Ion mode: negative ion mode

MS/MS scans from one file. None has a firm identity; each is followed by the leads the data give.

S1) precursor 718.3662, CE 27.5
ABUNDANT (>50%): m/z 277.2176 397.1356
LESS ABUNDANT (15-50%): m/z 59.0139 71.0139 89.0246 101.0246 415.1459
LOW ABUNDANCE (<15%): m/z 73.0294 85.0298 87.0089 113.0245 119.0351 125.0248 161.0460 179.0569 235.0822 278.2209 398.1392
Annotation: Small ions: 161.0460 C6H9O5-, 125.0248 C6H5O3-, 119.0351 C4H7O4-, 113.0245 C5H5O3-, 101.0246 C4H5O3-, 89.0246 C3H5O3-, 87.0089 C3H3O3-, 85.0298 C4H5O2-, 71.0139 C3H3O2-, 59.0139 C2H3O2-. Possible markers: 89.0246 (lactate).

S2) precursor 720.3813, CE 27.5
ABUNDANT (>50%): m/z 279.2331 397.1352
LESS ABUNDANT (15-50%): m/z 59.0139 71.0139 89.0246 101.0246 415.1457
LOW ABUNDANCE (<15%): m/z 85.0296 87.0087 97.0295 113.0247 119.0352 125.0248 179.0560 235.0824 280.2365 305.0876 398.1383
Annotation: Small ions: 125.0248 C6H5O3-, 119.0352 C4H7O4-, 113.0247 C5H5O3-, 101.0246 C4H5O3-, 97.0295 C5H5O2-, 89.0246 C3H5O3-, 87.0087 C3H3O3-, 85.0296 C4H5O2-, 71.0139 C3H3O2-, 59.0139 C2H3O2-. Possible markers: 89.0246 (lactate).

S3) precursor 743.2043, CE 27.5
ABUNDANT (>50%): m/z 243.0663 [C14H11O4-]
LOW ABUNDANCE (<15%): m/z 69.0430 109.0297 [C6H5O2-] 121.0296 [C7H5O2-] 241.0507 [C14H9O4-] 242.0591 244.0696 271.0981 [C16H15O4-] 297.0770 [C17H13O5-] 341.0647 359.0772 [C18H15O8-]
Annotation: C32H39O20-; most likely C32H40O20 as [M-H]-. No structure assigned. Likely class: Stilbenes. Estimated probability 0.85.

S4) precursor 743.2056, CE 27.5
ABUNDANT (>50%): m/z 243.0663 [C14H11O4-]
LESS ABUNDANT (15-50%): m/z 135.0455 [C8H7O2-] 161.0248 [C9H5O3-] 179.0348 [C9H7O4-] 359.0781 [C18H15O8-]
LOW ABUNDANCE (<15%): m/z 74.0250 109.0295 [C6H5O2-] 121.0297 [C7H5O2-] 133.0297 [C8H5O2-] 226.0643 239.0572 [C11H11O6-] 241.0506 [C14H9O4-] 242.0587 [C14H10O4-•] 244.0689 271.0979 [C16H15O4-] 297.0773 [C17H13O5-] 315.0899 401.2395
Annotation: C32H39O20-; most likely C32H40O20 as [M-H]-. No structure assigned. Likely class: Stilbenes. Estimated probability 0.83.

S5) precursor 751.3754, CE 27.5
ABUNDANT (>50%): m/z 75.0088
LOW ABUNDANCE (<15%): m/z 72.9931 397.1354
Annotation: Ranked ion formulas (unconfirmed): C35H59O17- (88% of fragment height). Under C35H59O17-: assigned ions: 397.1354 C15H25O12-, 75.0088 C2H3O3-, 72.9931 C2HO3-.

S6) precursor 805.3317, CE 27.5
ABUNDANT (>50%): m/z 59.0139 [C2H3O2-] 134.0615 [C8H8NO-] 773.3049 [C40H45N4O12- (loss of CH4O)] 805.3311 [precursor]
LESS ABUNDANT (15-50%): m/z 71.0139 [C3H3O2-] 89.0247 [C3H5O3-] 101.0246 [C4H5O3-] 122.0614 [C7H8NO-] 237.1036 [C15H13N2O-] 239.1192 [C15H15N2O-] 265.0978 279.1144 [C17H15N2O2-] 650.2352 [C33H36N3O11-] 651.2440 [C33H37N3O11-•] 774.3078
LOW ABUNDANCE (<15%): m/z 113.0249 [C5H5O3-] 120.0820 [C8H10N-] 606.2467 [C32H36N3O9-]
Annotation: Tentatively C=CC1=C(C)C(Cc2[nH]c(C3c4[nH]c(Cc5[nH]c(C=O)c(C)c5CCOC5OC(CO)C(O)C(O)C5O)c(C)c4C(=O)C3C(=O)OC)c(CCC(=O)O)c2C)NC1=O or a related isomer (C41H50N4O13, [M-H]-). Likely class: Tetrapyrroles and derivatives. Estimated probability 0.61.
Structure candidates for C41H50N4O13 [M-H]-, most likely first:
  C=CC1=C(C)C(Cc2[nH]c(C3c4[nH]c(Cc5[nH]c(C=O)c(C)c5CCOC5OC(CO)C(O)C(O)C5O)c(C)c4C(=O)C3C(=O)OC)c(CCC(=O)O)c2C)NC1=O: 0.61
  none of these: 0.39

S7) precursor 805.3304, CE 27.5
ABUNDANT (>50%): m/z 773.3035 [C40H45N4O12- (loss of CH4O)]
LESS ABUNDANT (15-50%): m/z 59.0138 [C2H3O2-] 71.0138 [C3H3O2-] 89.0245 [C3H5O3-] 122.0612 [C7H8NO-] 134.0613 [C8H8NO-] 279.1136 [C17H15N2O2-] 651.2416 774.3072 805.3299 [precursor]
LOW ABUNDANCE (<15%): m/z 69.0783 101.0244 [C4H5O3-] 120.0820 [C8H10N-] 239.1189 [C15H15N2O-] 264.0907 265.0981 [C16H13N2O2-] 650.2369 [C33H36N3O11-] 682.2601
Annotation: Tentatively C=CC1=C(C)C(Cc2[nH]c(C3c4[nH]c(Cc5[nH]c(C=O)c(C)c5CCOC5OC(CO)C(O)C(O)C5O)c(C)c4C(=O)C3C(=O)OC)c(CCC(=O)O)c2C)NC1=O or a related isomer (C41H50N4O13, [M-H]-). Likely class: Tetrapyrroles and derivatives. Estimated probability 0.62.
Structure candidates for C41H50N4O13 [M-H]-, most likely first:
  C=CC1=C(C)C(Cc2[nH]c(C3c4[nH]c(Cc5[nH]c(C=O)c(C)c5CCOC5OC(CO)C(O)C(O)C5O)c(C)c4C(=O)C3C(=O)OC)c(CCC(=O)O)c2C)NC1=O: 0.62
  none of these: 0.38

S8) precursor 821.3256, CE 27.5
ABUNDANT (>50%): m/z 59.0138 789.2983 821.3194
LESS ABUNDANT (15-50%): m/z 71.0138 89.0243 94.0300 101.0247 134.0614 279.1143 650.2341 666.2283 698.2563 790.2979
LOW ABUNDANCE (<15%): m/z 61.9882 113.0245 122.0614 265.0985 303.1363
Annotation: Small ions: 122.0614 C7H8NO-, 113.0245 C5H5O3-, 101.0247 C4H5O3-, 94.0300 C5H4NO-, 89.0243 C3H5O3-, 71.0138 C3H3O2-, 59.0138 C2H3O2-. Possible markers: 89.0243 (lactate).

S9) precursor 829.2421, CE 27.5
ABUNDANT (>50%): m/z 135.0454 [C8H7O2-] 179.0352 [C9H7O4-] 341.0881 [C15H17O9-]
LESS ABUNDANT (15-50%): m/z 145.0297 [C9H5O2-] 163.0403 [C9H7O3-]
LOW ABUNDANCE (<15%): m/z 117.0348 [C8H5O-] 119.0505 [C8H7O-] 136.0486 180.0385 342.0916 487.1464 [C21H27O13-]
Annotation: Tentative composition C36H45O22-. Estimated probability 0.73.

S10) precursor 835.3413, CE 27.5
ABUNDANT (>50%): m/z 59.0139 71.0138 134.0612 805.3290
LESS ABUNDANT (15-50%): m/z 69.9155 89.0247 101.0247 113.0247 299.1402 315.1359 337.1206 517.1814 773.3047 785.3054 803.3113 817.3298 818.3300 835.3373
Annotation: Small ions: 113.0247 C5H5O3-, 101.0247 C4H5O3-, 89.0247 C3H5O3-, 71.0138 C3H3O2-, 59.0139 C2H3O2-. Possible markers: 113.0247 (hexuronic acid or hexose fragment), 89.0247 (lactate).

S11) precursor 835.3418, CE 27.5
ABUNDANT (>50%): m/z 771.2883 [C40H43N4O12- (loss of C2H8O2)] 803.3151 [C41H47N4O13- (loss of CH4O)]
LESS ABUNDANT (15-50%): m/z 59.0139 [C2H3O2-] 71.0139 [C3H3O2-] 89.0245 [C3H5O3-] 134.0613 [C8H8NO-] 666.2305 [C33H36N3O12-] 772.2935 804.3180
LOW ABUNDANCE (<15%): m/z 101.0244 [C4H5O3-] 122.0616 [C7H8NO-] 239.1194 [C15H15N2O-] 279.1109 [C12H15N4O4-] 285.1244 [C16H17N2O3-] 293.0934 [C17H13N2O3-] 712.2720 [C35H42N3O13-] 727.3003 835.3361 [precursor]
Annotation: Tentative composition C42H51N4O14-. Estimated probability 0.81.

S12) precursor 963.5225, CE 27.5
ABUNDANT (>50%): m/z 245.0434 [C6H14O8P-] 481.2576 [C22H42O9P-]
LESS ABUNDANT (15-50%): m/z 78.9591 [O3P-] 152.9960 [C3H6O5P-] 253.2177 [C16H29O2-]
LOW ABUNDANCE (<15%): m/z 69.0799 171.0066 [C3H8O6P-] 482.2608
Annotation: Tentative composition C44H85O18P2-. Likely class: Glycerophospholipids. Estimated probability 0.85.

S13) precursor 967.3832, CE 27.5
ABUNDANT (>50%): m/z 805.3315 [C41H49N4O13-]
LESS ABUNDANT (15-50%): m/z 71.0138 [C3H3O2-] 134.0615 [C8H8NO-] 773.3000 787.3174 806.3362 829.3303
LOW ABUNDANCE (<15%): m/z 89.0247 [C3H5O3-] 101.0245 [C4H5O3-] 122.0611 [C7H8NO-] 152.0716 [C8H10NO2-] 161.0239 [C9H5O3-] 237.0664 251.0832 [C15H11N2O2-] 251.1181 265.0978 279.1139 [C17H15N2O2-] 847.3431
Annotation: C47H59N4O18-; most likely C47H60N4O18 as [M-H]-. No structure assigned. Estimated probability 0.85.

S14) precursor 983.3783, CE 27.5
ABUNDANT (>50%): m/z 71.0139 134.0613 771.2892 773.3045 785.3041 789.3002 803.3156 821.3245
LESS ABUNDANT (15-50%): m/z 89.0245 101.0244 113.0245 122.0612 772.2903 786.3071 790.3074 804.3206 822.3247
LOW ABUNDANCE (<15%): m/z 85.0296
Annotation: Mass differences fit C6H12O6 to 803.3156. Small ions: 122.0612 C7H8NO-, 113.0245 C5H5O3-, 101.0244 C4H5O3-, 89.0245 C3H5O3-, 85.0296 C4H5O2-, 71.0139 C3H3O2-. Possible markers: 113.0245 (hexuronic acid or hexose fragment), 89.0245 (lactate).
